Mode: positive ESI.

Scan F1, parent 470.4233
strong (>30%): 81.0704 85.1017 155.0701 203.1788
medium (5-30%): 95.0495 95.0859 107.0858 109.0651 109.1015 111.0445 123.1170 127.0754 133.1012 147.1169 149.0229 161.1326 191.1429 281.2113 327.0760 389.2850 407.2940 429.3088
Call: Small ions: 161.1326 C12H17+, 147.1169 C11H15+, 133.1012 C10H13+, 127.0754 C7H11O2+, 123.1170 C9H15+, 111.0445 C6H7O2+, 109.1015 C8H13+, 109.0651 C7H9O+, 107.0858 C8H11+, 95.0859 C7H11+, 95.0495 C6H7O+, 85.1017 C6H13+, 81.0704 C6H9+. Formula: undetermined. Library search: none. Retention time: 445 s.

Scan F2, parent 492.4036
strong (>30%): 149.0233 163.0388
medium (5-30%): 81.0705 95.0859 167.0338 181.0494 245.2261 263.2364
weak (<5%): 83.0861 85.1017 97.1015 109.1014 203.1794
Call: [M+NH4]+ of C30H50O4; probably Diundecyl phthalate, CCCCCCCCCCCOC(=O)c1ccccc1C(=O)OCCCCCCCCCCC or a near isomer. Class: Benzene and substituted derivatives. Retention time: 444 s.
Peak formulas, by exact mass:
263.2364: C18H31O+
245.2261: C18H29+
181.0494: C9H9O4+
167.0338: C8H7O4+
163.0388: C9H7O3+
149.0233: C8H5O3+
109.1014: C8H13+
95.0859: C7H11+
85.1017: C6H13+
81.0705: C6H9+

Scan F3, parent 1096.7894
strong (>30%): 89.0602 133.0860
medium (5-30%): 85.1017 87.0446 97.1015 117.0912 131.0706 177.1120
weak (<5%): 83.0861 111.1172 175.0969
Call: Tentatively CCCCCCCCCCCCCCCCOCCOCCOCCOCCOCCOCCOCCOCCOCCOCCOCCOCCOCCOCCOCCOCCOCCOCCOCCO or a related isomer (C54H110O20, [M+NH4]+). Retention time: 451 s.
Possible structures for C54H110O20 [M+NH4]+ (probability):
CCCCCCCCCCCCCCCCOCCOCCOCCOCCOCCOCCOCCOCCOCCOCCOCCOCCOCCOCCOCCOCCOCCOCCOCCO 0.36
not listed 0.64
Peak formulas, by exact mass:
177.1120: C8H17O4+
133.0860: C6H13O3+
131.0706: C6H11O3+
117.0912: C6H13O2+
111.1172: C8H15+
97.1015: C7H13+
89.0602: C4H9O2+
87.0446: C4H7O2+
85.1017: C6H13+
83.0861: C6H11+

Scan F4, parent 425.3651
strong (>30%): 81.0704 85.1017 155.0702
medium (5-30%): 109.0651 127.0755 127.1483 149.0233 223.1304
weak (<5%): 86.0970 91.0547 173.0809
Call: Likely DINCH, CC(C)CCCCCCOC(=O)C1CCCCC1C(=O)OCCCCCCC(C)C (C26H48O4, [M+H]+). Class: Fatty Acyls. Retention time: 449 s.
Possible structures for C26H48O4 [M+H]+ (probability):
DINCH, CC(C)CCCCCCOC(=O)C1CCCCC1C(=O)OCCCCCCC(C)C 0.81
dinonyl cyclohexane-1,2-dicarboxylate, CCCCCCCCCOC(=O)C1CCCCC1C(=O)OCCCCCCCCC 0.04
not listed 0.15
Peak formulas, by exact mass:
173.0809: C8H13O4+
155.0702: C8H11O3+
127.1483: C9H19+ (*CCCCCCC(C)C)
127.0755: C7H11O2+
109.0651: C7H9O+
91.0547: C7H7+
85.1017: C6H13+ (*CCCC(C)C)
81.0704: C6H9+

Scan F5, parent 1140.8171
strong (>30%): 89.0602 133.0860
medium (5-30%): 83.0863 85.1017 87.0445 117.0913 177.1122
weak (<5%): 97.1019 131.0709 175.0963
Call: Tentatively Polyethylene glycol cetyl ether, CCCCCCCCCCCCCCCCOCCOCCOCCOCCOCCOCCOCCOCCOCCOCCOCCOCCOCCOCCOCCOCCOCCOCCOCCOCCO or a related isomer (C56H114O21, [M+NH4]+). Retention time: 450 s.
Possible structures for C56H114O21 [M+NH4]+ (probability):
Polyethylene glycol cetyl ether, CCCCCCCCCCCCCCCCOCCOCCOCCOCCOCCOCCOCCOCCOCCOCCOCCOCCOCCOCCOCCOCCOCCOCCOCCOCCO 0.37
not listed 0.63
Peak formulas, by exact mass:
177.1122: C8H17O4+
133.0860: C6H13O3+
117.0913: C6H13O2+
97.1019: C7H13+
89.0602: C4H9O2+
87.0445: C4H7O2+
85.1017: C6H13+
83.0863: C6H11+

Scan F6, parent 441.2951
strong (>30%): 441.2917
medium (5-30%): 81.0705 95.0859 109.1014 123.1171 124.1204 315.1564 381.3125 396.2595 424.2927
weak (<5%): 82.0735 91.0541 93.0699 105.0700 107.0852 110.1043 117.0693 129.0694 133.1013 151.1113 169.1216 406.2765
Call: Small ions: 133.1013 C10H13+, 129.0694 C10H9+, 123.1171 C9H15+, 117.0693 C9H9+, 109.1014 C8H13+, 107.0852 C8H11+, 105.0700 C8H9+, 95.0859 C7H11+, 93.0699 C7H9+, 91.0541 C7H7+, 81.0705 C6H9+. Commonly read as 91.0541 (benzyl or tropylium), though other structures fit. Ranked ion formulas (unconfirmed): C23H41N2O6+ 0.35. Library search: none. Retention time: 448 s.

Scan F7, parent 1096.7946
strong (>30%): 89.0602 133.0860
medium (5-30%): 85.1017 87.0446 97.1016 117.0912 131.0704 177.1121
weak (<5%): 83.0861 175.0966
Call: Tentatively CCCCCCCCCCCCCCCCOCCOCCOCCOCCOCCOCCOCCOCCOCCOCCOCCOCCOCCOCCOCCOCCOCCOCCOCCO or a related isomer (C54H110O20, [M+NH4]+). Retention time: 448 s.
Possible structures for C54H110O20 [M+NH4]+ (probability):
CCCCCCCCCCCCCCCCOCCOCCOCCOCCOCCOCCOCCOCCOCCOCCOCCOCCOCCOCCOCCOCCOCCOCCOCCO 0.36
not listed 0.64
Peak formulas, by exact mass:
177.1121: C8H17O4+
133.0860: C6H13O3+
131.0704: C6H11O3+
117.0912: C6H13O2+
97.1016: C7H13+
89.0602: C4H9O2+
87.0446: C4H7O2+
85.1017: C6H13+
83.0861: C6H11+

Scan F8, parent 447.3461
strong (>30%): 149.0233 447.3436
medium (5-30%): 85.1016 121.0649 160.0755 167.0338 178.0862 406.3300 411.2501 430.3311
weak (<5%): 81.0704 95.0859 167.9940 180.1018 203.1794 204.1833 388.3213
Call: Small ions: 121.0649 C8H9O+, 95.0859 C7H11+, 85.1016 C6H13+. Ranked ion formulas (unconfirmed): C28H47O4+ 0.48. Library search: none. Retention time: 447 s.

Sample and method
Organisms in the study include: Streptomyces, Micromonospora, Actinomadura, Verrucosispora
Instrument: Q Exactive
Study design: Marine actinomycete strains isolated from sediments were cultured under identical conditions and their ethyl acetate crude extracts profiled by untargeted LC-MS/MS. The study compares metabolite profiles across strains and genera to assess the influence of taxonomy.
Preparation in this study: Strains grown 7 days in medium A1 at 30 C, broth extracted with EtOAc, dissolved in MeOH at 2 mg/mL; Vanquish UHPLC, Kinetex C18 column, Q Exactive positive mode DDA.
Sample metadata: medium: medium A1; material: bacterial culture crude extract; time: 7 days; method: Q Exactive, C18, positive mode; extract: ethyl acetate; strain: PTE-049
Dataset: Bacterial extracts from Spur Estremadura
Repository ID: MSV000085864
